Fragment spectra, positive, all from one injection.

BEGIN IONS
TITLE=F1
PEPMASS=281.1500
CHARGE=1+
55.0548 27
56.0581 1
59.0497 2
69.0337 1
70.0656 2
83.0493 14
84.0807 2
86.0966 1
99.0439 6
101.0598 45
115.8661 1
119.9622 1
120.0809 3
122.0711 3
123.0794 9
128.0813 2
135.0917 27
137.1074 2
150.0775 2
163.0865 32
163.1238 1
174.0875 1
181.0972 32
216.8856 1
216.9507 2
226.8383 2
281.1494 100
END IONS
Best ion formula, uncertain: C14H21N2O4+. This ion alone may not settle the call. Observed at 30 s.
Peak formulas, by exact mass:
  55.0548: C4H7+
  59.0497: C3H7O+
  83.0493: C5H7O+
  99.0439: C5H7O2+
  101.0598: C5H9O2+
  120.0809: C8H10N+
  135.0917: C8H11N2+
  137.1074: C8H13N2+
  163.0865: C9H11N2O+
  181.0972: C9H13N2O2+
  281.1494: C14H21N2O4+ precursor

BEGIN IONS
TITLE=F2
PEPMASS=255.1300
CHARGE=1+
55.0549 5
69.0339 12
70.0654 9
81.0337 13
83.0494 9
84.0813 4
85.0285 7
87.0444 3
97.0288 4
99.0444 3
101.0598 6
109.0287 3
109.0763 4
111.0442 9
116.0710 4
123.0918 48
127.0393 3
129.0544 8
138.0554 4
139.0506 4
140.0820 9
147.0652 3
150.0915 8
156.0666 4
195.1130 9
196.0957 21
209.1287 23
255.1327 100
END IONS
Small ions: 129.0544 C6H9O3+, 116.0710 C5H10NO2+, 101.0598 C5H9O2+, 99.0444 C5H7O2+, 87.0444 C4H7O2+, 85.0285 C4H5O2+, 83.0494 C5H7O+, 70.0654 C4H8N+, 69.0339 C4H5O+, 55.0549 C4H7+. Often a marker: 70.0654 (proline immonium); isomers are possible. Observed at 29 s.

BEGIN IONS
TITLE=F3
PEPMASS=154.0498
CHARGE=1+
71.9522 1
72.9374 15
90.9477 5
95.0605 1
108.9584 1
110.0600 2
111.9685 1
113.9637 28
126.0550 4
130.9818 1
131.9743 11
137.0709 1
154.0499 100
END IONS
Likely inorganic or metal-containing ion. Observed at 31 s.

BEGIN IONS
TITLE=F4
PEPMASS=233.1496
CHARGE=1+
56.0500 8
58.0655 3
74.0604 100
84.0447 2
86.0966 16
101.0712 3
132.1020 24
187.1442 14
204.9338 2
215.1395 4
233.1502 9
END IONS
C10H21N2O4+; most likely C10H20N2O4 as [M+H]+. No structure assigned. Class: Carboxylic acids and derivatives. Observed at 34 s.
Peak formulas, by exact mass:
  56.0500: C3H6N+
  74.0604: C3H8NO+
  86.0966: C5H12N+
  132.1020: C6H14NO2+
  187.1442: C9H19N2O2+ (loss of CH2O2)
  233.1502: C10H21N2O4+ precursor
Possible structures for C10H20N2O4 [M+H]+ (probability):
  30% Threonylleucine, CC(C)CC(NC(=O)C(N)C(C)O)C(=O)O
  10% Thr-Ile, CCC(C)C(NC(=O)C(N)C(C)O)C(=O)O
  60% other

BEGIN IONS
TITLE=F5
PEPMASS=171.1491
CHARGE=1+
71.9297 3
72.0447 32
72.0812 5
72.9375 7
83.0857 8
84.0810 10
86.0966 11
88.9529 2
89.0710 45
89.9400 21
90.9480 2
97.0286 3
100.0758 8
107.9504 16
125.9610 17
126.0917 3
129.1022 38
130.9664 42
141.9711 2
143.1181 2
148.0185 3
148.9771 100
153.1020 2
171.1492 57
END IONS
Best ion formula, uncertain: C9H19N2O+. Some main peaks are unassigned, so the spectrum may be mixed. Observed at 35 s.

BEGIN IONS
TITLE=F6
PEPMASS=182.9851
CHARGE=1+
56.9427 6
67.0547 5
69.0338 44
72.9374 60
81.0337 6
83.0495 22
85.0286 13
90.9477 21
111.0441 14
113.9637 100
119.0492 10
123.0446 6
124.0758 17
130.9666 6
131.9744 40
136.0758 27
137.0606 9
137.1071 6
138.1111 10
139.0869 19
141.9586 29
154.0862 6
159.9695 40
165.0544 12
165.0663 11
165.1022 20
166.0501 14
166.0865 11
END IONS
Probably not a sample metabolite as such: iron adduct ion, FeC5H7N2O2+. Observed at 33 s.

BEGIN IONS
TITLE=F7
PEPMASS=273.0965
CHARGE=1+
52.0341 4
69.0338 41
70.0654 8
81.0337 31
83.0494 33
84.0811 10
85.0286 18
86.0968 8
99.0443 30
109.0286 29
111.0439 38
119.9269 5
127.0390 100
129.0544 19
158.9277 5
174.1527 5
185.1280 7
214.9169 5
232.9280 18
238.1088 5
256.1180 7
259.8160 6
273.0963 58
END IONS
The ion is C12H17O7+. A better scan would help confirm this. Observed at 35 s.
Peak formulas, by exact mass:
  69.0338: C4H5O+
  81.0337: C5H5O+
  83.0494: C5H7O+
  85.0286: C4H5O2+
  99.0443: C5H7O2+
  109.0286: C6H5O2+
  111.0439: C6H7O2+
  127.0390: C6H7O3+
  129.0544: C6H9O3+
  273.0963: C12H17O7+ precursor

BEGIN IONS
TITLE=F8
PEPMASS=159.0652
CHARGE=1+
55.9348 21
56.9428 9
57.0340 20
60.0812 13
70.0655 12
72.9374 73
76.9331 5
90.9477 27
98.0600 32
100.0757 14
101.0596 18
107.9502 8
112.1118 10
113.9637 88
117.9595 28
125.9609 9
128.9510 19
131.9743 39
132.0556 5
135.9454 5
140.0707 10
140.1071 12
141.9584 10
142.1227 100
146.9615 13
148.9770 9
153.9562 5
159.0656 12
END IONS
Small ions: 132.0556 C7H6N3+, 101.0596 C5H9O2+, 98.0600 C5H8NO+, 57.0340 C3H5O+. Observed at 32 s.

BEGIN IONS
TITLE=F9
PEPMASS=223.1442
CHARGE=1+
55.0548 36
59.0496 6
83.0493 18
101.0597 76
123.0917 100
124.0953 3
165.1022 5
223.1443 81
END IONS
Best ion formula, uncertain: C12H19N2O2+. Observed at 30 s.
Peak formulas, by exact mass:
  55.0548: C4H7+
  59.0496: C3H7O+
  83.0493: C5H7O+
  101.0597: C5H9O2+
  123.0917: C7H11N2+
  165.1022: C9H13N2O+ (loss of C3H6O)
  223.1443: C12H19N2O2+ precursor

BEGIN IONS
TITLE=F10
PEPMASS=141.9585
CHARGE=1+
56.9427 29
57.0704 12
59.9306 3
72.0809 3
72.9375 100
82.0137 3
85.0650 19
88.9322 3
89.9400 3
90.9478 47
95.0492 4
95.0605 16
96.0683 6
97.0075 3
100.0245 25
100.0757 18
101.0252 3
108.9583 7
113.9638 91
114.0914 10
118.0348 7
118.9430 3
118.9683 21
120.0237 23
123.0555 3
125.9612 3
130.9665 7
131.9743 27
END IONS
Likely inorganic or metal-containing ion. Observed at 32 s.

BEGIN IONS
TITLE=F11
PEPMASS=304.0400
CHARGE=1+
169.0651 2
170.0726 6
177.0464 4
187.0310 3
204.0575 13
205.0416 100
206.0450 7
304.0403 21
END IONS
Probably not a sample metabolite as such: calcium adduct ion, CaC17H12O3+. Observed at 35 s.

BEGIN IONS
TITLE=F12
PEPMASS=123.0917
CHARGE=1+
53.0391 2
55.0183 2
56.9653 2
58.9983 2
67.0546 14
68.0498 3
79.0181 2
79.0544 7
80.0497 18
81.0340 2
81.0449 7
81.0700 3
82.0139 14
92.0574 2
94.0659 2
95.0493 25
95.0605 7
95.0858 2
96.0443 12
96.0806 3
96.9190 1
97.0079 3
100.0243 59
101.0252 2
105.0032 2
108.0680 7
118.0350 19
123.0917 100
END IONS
Best ion formula, uncertain: C7H11N2+. A better scan would help confirm this. Observed at 30 s.

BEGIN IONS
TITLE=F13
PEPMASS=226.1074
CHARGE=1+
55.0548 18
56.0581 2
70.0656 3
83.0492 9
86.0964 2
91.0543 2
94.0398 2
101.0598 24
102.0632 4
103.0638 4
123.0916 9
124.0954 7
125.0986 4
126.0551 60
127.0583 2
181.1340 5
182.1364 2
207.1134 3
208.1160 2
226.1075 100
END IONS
C11H16NO4+; most likely C11H15NO4 as [M+H]+. No structure assigned. Observed at 33 s.
Peak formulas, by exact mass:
  55.0548: C4H7+
  70.0656: C4H8N+
  83.0492: C5H7O+
  101.0598: C5H9O2+
  126.0551: C6H8NO2+
  226.1075: C11H16NO4+ precursor
Possible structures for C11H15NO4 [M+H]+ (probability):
  9% 5-(3-hydroxy-2-methyl-4-oxo-1-pyridinyl)pentanoic acid, Cc1c(O)c(=O)ccn1CCCCC(=O)O
  5% Cc1cc(O)cc(=O)n1CCCCC(=O)O (in silico)
  86% other

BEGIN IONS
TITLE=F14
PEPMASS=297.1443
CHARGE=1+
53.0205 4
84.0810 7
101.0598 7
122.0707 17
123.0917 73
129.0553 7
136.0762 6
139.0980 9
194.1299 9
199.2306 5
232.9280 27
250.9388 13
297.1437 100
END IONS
Best ion formula, uncertain: C14H21N2O5+. This ion alone may not settle the call. Observed at 36 s.
Peak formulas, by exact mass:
  84.0810: C5H10N+
  101.0598: C5H9O2+
  123.0917: C7H11N2+
  129.0553: C6H9O3+
  136.0762: C8H10NO+
  194.1299: C12H18O2+•
  297.1437: C14H21N2O5+ precursor

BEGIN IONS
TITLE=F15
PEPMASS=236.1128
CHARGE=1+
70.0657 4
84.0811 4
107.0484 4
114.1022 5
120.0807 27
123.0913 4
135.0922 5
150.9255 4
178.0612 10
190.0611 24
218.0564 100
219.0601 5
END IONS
Best ion formula, uncertain: C9H18NO6+. A better scan would help confirm this. Some main peaks are unassigned, so the spectrum may be mixed. Observed at 36 s.

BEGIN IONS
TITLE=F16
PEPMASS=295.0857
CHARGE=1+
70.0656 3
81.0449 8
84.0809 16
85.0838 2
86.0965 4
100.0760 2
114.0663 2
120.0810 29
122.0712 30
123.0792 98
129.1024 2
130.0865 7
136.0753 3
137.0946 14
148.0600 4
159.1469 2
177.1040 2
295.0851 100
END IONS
C12H15N4O3S+; most likely C12H14N4O3S as [M+H]+. No structure assigned. Observed at 31 s.
Peak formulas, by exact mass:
  81.0449: C4H5N2+
  84.0809: C5H10N+
  120.0810: C8H10N+
  122.0712: C6H8N3+
  123.0792: C6H9N3+•
  130.0865: C6H12NO2+
  137.0946: C7H11N3+•
  295.0851: C12H15N4O3S+ precursor
Possible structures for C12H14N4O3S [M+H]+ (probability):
  13% Cc1ncc(Cn2c(C)c(CC(=O)O)sc2=O)c(N)n1 (in silico)
  87% other

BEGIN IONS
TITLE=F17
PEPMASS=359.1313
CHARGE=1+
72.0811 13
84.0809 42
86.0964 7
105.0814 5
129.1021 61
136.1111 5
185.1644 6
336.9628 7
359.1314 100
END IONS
Small ions: 129.1021 C6H13N2O+, 86.0964 C5H12N+, 84.0809 C5H10N+, 72.0811 C4H10N+. Often a marker: 84.0809 (lysine or pipecolate immonium); isomers are possible. Observed at 37 s.

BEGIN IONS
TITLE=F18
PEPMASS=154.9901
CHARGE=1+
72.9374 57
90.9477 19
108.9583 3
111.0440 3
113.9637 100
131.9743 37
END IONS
Likely inorganic or metal-containing ion. Observed at 36 s.

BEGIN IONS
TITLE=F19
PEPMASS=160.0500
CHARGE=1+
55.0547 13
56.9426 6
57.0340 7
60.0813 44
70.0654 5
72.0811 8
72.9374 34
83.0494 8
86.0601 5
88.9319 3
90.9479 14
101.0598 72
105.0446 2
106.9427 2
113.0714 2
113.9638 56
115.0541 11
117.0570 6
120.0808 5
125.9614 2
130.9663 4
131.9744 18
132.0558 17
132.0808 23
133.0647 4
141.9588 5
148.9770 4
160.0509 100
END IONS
Precursor loses CO to 132.0558. Small ions: 132.0558 C7H6N3+, 115.0541 C9H7+, 83.0494 C5H7O+, 57.0340 C3H5O+, 55.0547 C4H7+. Observed at 29 s.

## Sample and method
Source: Rattus norvegicus
MS platform: Q Exactive
Preparation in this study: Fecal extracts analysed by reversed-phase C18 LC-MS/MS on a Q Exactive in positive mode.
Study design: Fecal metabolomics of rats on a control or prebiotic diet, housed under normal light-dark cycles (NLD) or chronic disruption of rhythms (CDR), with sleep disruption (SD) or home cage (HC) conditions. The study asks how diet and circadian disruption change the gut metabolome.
This injection: treatment: prebiotic diet; material: feces; setting: chronic disruption of rhythms
Title: ONR Primary - Rat - fecal
